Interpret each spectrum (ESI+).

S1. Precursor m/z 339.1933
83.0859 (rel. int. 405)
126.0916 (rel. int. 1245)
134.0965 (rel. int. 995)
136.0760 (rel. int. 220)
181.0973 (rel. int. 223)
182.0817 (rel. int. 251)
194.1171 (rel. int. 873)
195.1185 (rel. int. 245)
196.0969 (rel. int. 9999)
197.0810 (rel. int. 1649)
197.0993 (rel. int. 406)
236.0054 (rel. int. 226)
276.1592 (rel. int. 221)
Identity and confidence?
By mass alone: 134.0965 C9H12N+, 126.0916 C7H12NO+. Elutes at 168 s.

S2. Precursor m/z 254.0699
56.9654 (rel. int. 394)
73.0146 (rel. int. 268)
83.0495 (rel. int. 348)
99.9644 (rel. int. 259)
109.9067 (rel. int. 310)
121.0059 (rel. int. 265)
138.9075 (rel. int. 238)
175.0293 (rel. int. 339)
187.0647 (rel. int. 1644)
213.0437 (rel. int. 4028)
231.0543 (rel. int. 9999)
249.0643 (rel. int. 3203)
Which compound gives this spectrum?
Reads as metal adduct ion. Estimated probability 0.73. Elutes at 164 s.

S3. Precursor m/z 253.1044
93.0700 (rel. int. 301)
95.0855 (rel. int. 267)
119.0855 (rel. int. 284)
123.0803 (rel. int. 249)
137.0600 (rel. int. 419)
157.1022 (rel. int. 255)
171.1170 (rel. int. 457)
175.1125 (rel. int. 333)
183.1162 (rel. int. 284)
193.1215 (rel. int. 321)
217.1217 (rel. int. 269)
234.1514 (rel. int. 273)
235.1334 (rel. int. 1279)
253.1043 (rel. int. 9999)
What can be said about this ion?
Ion formula C11H18NaO5+; adduct and structure open. This ion alone may not settle the call. Elutes at 185 s.

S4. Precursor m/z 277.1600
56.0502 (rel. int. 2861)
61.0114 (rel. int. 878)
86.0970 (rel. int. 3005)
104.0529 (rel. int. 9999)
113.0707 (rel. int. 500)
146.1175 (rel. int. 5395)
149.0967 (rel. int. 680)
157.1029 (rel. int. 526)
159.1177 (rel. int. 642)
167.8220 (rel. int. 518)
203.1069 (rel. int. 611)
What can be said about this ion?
By mass alone: 86.0970 C5H12N+. Often a marker: 86.0970 (leucine or isoleucine immonium); isomers are possible. Elutes at 178 s.

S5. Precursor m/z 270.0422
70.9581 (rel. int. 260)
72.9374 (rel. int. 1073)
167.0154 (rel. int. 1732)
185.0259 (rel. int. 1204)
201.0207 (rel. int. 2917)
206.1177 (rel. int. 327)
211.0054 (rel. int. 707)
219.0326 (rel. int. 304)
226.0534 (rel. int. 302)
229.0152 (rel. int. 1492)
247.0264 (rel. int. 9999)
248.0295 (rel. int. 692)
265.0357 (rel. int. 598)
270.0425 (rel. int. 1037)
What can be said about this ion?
Likely iron adduct ion: FeC10H16NO4+. Estimated probability 0.66. Elutes at 163 s.

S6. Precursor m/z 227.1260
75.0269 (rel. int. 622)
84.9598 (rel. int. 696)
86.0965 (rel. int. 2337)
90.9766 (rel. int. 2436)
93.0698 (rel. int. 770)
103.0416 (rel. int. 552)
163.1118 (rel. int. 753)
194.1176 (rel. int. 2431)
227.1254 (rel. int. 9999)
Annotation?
By mass alone: 163.1118 C11H15O+, 93.0698 C7H9+, 86.0965 C5H12N+. Often a marker: 86.0965 (leucine or isoleucine immonium); isomers are possible. Elutes at 173 s.

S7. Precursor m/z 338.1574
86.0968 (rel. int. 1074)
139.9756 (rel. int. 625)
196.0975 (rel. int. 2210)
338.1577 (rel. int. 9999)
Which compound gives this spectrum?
Best ion formula, uncertain: C15H25NNaO6+. This ion alone may not settle the call. Estimated probability 0.74. Elutes at 170 s.
Peaks:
  338.1577: C15H25NNaO6+ (precursor)
  196.0975: C10H14NO3+
  86.0968: C5H12N+

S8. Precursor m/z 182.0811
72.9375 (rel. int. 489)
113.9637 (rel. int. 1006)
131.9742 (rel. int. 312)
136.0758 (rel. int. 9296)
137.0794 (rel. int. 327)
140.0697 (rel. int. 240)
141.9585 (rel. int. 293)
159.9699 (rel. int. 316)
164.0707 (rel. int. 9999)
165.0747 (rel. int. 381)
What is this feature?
Ion C9H12NO3+, likely [M+H]+ of C9H11NO3; structure open. Estimated probability 0.90. Elutes at 186 s.
Peaks:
  164.0707: C9H10NO2+ (H2O lost)
  136.0758: C8H10NO+ (CH2O2 lost)

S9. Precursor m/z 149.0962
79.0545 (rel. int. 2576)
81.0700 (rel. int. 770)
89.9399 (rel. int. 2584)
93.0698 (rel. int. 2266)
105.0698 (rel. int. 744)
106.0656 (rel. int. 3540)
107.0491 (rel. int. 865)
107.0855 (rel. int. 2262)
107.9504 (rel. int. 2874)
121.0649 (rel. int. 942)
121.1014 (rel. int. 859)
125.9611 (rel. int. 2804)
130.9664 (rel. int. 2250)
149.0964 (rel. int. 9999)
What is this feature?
Ion formula C10H13O+; adduct and structure open. Elutes at 179 s.

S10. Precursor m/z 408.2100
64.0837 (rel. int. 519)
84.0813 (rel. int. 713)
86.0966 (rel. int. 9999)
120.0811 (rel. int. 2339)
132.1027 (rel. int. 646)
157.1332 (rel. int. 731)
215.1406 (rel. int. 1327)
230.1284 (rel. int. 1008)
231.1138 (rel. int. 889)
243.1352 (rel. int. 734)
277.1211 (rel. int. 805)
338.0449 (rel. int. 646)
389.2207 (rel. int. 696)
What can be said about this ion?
By mass alone: 120.0811 C8H10N+, 86.0966 C5H12N+, 84.0813 C5H10N+. Often a marker: 120.0811 (phenylalanine immonium), 86.0966 (leucine or isoleucine immonium); isomers are possible. Ranked ion formulas (unconfirmed): C18H31N3NaO6+ (78% of fragment height). Elutes at 174 s.

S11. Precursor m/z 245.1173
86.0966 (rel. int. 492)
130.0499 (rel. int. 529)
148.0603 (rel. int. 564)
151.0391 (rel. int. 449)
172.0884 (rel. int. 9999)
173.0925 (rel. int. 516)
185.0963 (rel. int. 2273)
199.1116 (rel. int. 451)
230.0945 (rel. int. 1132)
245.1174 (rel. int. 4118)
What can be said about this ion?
Ion C15H17O3+, likely [M+H]+ of C15H16O3; structure open. Estimated probability 0.89. Elutes at 169 s.
Peaks:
  245.1174: C15H17O3+ (precursor)
  230.0945: C14H14O3+•
  199.1116: C14H15O+ (CH2O2 lost)
  185.0963: C13H13O+ (C2H4O2 lost)
  172.0884: C12H12O+•
  151.0391: C8H7O3+ (C7H10 lost)

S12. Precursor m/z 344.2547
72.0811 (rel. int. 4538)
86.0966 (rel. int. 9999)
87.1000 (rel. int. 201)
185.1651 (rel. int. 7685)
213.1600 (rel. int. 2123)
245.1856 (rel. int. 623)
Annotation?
[M+H]+ of C17H33N3O4; a weak lead is Val-Leu-Ile, CCC(C)C(NC(=O)C(CC(C)C)NC(=O)C(N)C(C)C)C(=O)O or something close to it. Likely class: Polypeptides. Estimated probability 0.52. Elutes at 166 s.
Chance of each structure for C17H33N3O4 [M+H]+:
  Val-Ile-Ile, CCC(C)C(NC(=O)C(NC(=O)C(N)C(C)C)C(C)CC)C(=O)O, p=0.06
  Val-Ile-Leu, CCC(C)C(NC(=O)C(N)C(C)C)C(=O)NC(CC(C)C)C(=O)O, p=0.04
  Val-Leu-Ile, CCC(C)C(NC(=O)C(CC(C)C)NC(=O)C(N)C(C)C)C(=O)O, p=0.03
  something else, p=0.87
Peaks:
  245.1856: C12H25N2O3+ (C5H9NO lost)
  213.1600: C11H21N2O2+
  185.1651: C10H21N2O+
  86.0966: C5H12N+
  72.0811: C4H10N+

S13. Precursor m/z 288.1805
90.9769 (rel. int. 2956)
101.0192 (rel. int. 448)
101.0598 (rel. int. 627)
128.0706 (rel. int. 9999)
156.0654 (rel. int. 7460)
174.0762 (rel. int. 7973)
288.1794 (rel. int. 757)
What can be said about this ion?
Ion C14H26NO5+, likely [M+H]+ of C14H25NO5; structure open. Estimated probability 0.89. Elutes at 165 s.
Peaks:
  288.1794: C14H26NO5+ (precursor)
  174.0762: C7H12NO4+
  156.0654: C7H10NO3+
  128.0706: C6H10NO2+
  101.0598: C5H9O2+

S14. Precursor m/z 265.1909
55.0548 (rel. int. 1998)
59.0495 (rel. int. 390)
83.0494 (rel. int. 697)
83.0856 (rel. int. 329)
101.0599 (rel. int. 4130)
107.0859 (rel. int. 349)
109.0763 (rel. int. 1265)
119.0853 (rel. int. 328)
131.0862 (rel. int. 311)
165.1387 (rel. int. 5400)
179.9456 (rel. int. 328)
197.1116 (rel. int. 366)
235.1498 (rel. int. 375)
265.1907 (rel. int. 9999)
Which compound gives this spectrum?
Best ion formula, uncertain: C15H25N2O2+. Estimated probability 0.63. Elutes at 179 s.
Peaks:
  265.1907: C15H25N2O2+ (precursor)
  165.1387: C10H17N2+
  131.0862: C10H11+
  119.0853: C9H11+
  109.0763: C6H9N2+
  107.0859: C8H11+
  101.0599: C5H9O2+
  83.0856: C6H11+
  83.0494: C5H7O+
  59.0495: C3H7O+
  55.0548: C4H7+

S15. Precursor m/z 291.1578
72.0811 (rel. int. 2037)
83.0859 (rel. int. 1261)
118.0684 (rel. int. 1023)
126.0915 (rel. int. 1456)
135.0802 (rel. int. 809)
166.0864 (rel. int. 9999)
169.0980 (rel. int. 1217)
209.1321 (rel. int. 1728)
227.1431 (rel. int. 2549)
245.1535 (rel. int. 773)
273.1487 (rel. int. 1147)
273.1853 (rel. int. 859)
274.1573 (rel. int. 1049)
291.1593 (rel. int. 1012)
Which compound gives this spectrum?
Best ion formula, uncertain: C17H23O4+. A better scan would help confirm this. Much of the strong signal is not assigned to this ion. Elutes at 184 s.

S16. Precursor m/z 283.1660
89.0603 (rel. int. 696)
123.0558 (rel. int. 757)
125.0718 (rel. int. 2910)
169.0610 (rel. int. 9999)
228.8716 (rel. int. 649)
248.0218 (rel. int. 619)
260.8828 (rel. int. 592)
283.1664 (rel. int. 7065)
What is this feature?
By mass alone: 169.0610 C7H9N2O3+, 123.0558 C6H7N2O+, 89.0603 C4H9O2+. Elutes at 168 s.

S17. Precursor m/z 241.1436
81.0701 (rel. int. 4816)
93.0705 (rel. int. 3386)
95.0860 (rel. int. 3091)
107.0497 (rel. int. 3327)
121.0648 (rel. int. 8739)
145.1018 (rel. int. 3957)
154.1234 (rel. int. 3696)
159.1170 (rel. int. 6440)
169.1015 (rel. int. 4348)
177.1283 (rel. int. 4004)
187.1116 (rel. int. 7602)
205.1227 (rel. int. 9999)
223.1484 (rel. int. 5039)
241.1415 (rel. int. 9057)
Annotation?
Mass differences fit 2 H2O to 205.1227, 3 H2O to 187.1116, CH2O2 + H2O to 177.1283, C6H10O4 to 95.0860. By mass alone: 121.0648 C8H9O+, 107.0497 C7H7O+, 95.0860 C7H11+, 93.0705 C7H9+, 81.0701 C6H9+. Elutes at 178 s.

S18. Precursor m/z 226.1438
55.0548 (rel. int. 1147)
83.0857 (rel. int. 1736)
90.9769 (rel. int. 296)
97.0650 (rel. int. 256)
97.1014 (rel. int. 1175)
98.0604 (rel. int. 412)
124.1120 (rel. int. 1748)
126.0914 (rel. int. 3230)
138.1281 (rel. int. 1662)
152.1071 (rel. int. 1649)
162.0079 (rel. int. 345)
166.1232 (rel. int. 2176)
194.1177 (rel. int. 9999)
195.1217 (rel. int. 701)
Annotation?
Ion C12H20NO3+, likely [M+H]+ of C12H19NO3; structure open. Estimated probability 0.88. Elutes at 163 s.
Peaks:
  194.1177: C11H16NO2+ (CH4O lost)
  166.1232: C10H16NO+ (C2H4O2 lost)
  152.1071: C9H14NO+ (C3H6O2 lost)
  138.1281: C9H16N+ (C3H4O3 lost)
  126.0914: C7H12NO+
  124.1120: C8H14N+
  98.0604: C5H8NO+
  97.1014: C7H13+
  83.0857: C6H11+
  55.0548: C4H7+

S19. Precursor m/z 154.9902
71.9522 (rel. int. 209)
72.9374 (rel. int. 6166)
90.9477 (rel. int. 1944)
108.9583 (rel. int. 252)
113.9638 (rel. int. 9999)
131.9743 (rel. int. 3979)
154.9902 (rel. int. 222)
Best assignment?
Reads as inorganic or metal-containing ion. Estimated probability 0.80. Elutes at 164 s.

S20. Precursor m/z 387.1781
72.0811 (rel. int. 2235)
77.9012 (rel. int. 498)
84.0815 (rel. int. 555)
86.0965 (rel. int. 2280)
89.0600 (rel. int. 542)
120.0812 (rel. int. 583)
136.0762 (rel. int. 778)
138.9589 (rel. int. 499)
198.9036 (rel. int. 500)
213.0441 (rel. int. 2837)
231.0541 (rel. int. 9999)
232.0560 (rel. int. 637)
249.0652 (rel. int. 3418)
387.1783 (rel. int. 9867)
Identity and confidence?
By mass alone: 136.0762 C8H10NO+, 120.0812 C8H10N+, 89.0600 C4H9O2+, 86.0965 C5H12N+, 72.0811 C4H10N+. Often a marker: 86.0965 (leucine or isoleucine immonium); isomers are possible. Elutes at 162 s.

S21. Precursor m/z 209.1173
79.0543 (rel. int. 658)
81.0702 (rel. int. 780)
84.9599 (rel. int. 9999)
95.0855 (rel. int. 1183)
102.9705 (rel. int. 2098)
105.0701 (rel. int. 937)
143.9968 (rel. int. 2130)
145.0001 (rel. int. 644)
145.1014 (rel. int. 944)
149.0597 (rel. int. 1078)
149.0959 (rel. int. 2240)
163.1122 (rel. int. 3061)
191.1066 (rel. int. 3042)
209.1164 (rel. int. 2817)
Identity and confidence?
Ion formula C12H17O3+; adduct and structure open. A better scan would help confirm this. Elutes at 182 s.

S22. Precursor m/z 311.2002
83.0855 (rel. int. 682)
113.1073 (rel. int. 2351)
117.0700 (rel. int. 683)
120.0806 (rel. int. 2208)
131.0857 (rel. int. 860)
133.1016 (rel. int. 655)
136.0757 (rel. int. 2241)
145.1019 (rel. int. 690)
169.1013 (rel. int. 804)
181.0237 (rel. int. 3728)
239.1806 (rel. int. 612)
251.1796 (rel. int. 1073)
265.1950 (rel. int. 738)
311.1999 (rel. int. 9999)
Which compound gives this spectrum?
Mass differences fit CH2O2 to 265.1950, C2H4O2 to 251.1796. By mass alone: 169.1013 C13H13+, 145.1019 C11H13+, 133.1016 C10H13+, 131.0857 C10H11+, 120.0806 C8H10N+, 117.0700 C9H9+, 113.1073 C6H13N2+, 83.0855 C6H11+. Often a marker: 120.0806 (phenylalanine immonium); isomers are possible. Elutes at 180 s.

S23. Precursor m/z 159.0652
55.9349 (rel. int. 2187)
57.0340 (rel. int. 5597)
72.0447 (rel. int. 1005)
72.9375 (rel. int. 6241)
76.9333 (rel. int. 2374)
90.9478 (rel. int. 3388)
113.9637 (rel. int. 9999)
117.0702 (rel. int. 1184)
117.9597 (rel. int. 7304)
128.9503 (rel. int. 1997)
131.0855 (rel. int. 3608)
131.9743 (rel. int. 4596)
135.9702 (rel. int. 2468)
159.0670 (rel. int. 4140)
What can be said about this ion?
Best ion formula, uncertain: C7H11O4+. A better scan would help confirm this. Much of the strong signal is not assigned to this ion. Elutes at 178 s.

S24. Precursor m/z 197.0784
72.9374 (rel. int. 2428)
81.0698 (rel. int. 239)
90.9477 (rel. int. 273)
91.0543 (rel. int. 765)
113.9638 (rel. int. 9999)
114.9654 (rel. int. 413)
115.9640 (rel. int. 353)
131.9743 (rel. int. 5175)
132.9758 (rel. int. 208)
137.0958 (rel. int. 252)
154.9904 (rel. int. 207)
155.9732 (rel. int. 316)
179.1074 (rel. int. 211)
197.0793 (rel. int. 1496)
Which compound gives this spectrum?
Reads as inorganic or metal-containing ion. Estimated probability 0.80. Elutes at 162 s.

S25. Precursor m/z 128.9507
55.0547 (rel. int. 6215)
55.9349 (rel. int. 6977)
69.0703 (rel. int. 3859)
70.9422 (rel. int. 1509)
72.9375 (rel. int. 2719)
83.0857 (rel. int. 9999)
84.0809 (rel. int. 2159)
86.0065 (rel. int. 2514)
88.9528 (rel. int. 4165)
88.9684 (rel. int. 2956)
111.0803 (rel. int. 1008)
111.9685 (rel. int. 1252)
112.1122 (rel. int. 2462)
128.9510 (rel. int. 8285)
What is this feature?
Likely iron adduct ion: FeC2H3NO2+. A better scan would help confirm this. Estimated probability 0.95. Elutes at 163 s.

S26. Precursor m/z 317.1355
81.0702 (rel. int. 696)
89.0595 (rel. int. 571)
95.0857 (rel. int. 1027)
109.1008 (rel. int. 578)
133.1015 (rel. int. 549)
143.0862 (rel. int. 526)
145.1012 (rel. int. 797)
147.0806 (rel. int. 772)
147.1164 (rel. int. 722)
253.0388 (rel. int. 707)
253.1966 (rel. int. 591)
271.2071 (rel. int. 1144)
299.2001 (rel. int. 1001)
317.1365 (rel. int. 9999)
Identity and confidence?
Ion formula C16H22NaO5+; adduct and structure open. A better scan would help confirm this. Estimated probability 0.90. Elutes at 185 s.
Peaks:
  317.1365: C16H22NaO5+ (precursor)
  147.1164: C11H15+
  147.0806: C10H11O+
  145.1012: C11H13+
  143.0862: C11H11+
  133.1015: C10H13+
  109.1008: C8H13+
  95.0857: C7H11+
  89.0595: C4H9O2+
  81.0702: C6H9+

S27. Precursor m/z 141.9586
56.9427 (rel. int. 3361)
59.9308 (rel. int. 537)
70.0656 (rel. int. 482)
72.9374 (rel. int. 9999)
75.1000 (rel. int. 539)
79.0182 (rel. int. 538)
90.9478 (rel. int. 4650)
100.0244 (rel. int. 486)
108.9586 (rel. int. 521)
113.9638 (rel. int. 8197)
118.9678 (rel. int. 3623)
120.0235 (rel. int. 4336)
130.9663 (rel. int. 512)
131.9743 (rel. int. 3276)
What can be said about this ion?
Reads as inorganic or metal-containing ion. Estimated probability 0.80. Elutes at 172 s.

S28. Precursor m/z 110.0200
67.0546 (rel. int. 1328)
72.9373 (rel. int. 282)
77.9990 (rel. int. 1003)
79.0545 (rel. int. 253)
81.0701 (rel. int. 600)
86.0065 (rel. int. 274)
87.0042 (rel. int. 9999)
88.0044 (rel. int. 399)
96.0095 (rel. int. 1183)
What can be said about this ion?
Likely magnesium adduct ion: MgC2H4N3O+. A better scan would help confirm this. Estimated probability 0.90. Elutes at 167 s.

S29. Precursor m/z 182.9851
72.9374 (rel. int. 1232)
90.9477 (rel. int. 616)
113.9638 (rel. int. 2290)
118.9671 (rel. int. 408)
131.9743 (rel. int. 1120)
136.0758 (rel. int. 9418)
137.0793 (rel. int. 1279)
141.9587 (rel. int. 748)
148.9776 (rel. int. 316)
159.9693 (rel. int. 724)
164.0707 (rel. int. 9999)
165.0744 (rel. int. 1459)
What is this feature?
Likely iron adduct ion: FeC5H7N2O2+. A better scan would help confirm this. Estimated probability 0.92. Elutes at 186 s.

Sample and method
Organism: Rattus norvegicus
Instrument: Q Exactive
Preparation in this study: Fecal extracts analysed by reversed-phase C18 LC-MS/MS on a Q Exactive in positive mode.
Sample: material: feces; setting: normal light-dark cycle; treatment: prebiotic diet
Title: ONR Primary - Rat - fecal
Tags: ONR, Stool, metabolomics, sleep, GNPS
